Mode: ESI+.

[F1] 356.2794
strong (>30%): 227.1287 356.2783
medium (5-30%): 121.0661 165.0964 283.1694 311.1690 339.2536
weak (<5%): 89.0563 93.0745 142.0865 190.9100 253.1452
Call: [M+NH4]+ of C20H34O4, probably CC(C)(C)CC(C)(C)c1ccc(OCCOCCOCCO)cc1. (p = 0.73). Elutes at 1104 s.
Peak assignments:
- 356.2783 precursor
- 339.2536 C20H35O4+ (NH3 lost)
- 227.1287 C12H19O4+ from *c1ccc(OCCOCCOCCO)cc1
- 121.0661 C8H9O+
Possible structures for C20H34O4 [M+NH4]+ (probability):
- CC(C)(C)CC(C)(C)c1ccc(OCCOCCOCCO)cc1, p=0.73
- something else, p=0.27

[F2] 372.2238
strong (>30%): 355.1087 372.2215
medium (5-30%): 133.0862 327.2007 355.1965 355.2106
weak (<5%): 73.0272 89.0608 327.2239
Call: Tentative composition C15H34NO9+. A better scan would help confirm this. Elutes at 1118 s.

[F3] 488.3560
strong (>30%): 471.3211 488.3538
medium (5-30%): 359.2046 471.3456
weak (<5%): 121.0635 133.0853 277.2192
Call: Ranked ion formulas (unconfirmed): C26H50NO7+ 0.21. Elutes at 1107 s.

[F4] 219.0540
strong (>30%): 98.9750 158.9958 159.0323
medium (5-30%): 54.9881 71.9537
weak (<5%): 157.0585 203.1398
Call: Likely metal adduct ion. (p = 0.60). Elutes at 1106 s.

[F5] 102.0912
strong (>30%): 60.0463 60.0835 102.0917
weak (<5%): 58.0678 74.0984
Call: Tentative composition C5H12NO+. Elutes at 1115 s.

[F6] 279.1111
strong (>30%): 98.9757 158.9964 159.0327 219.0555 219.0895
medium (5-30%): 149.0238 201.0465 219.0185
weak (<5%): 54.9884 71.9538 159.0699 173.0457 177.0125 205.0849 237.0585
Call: Likely metal adduct ion. (p = 0.79). Elutes at 1109 s.

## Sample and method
Run type: standard
Material: lipid standards
Method: QTOF positive mode
Study: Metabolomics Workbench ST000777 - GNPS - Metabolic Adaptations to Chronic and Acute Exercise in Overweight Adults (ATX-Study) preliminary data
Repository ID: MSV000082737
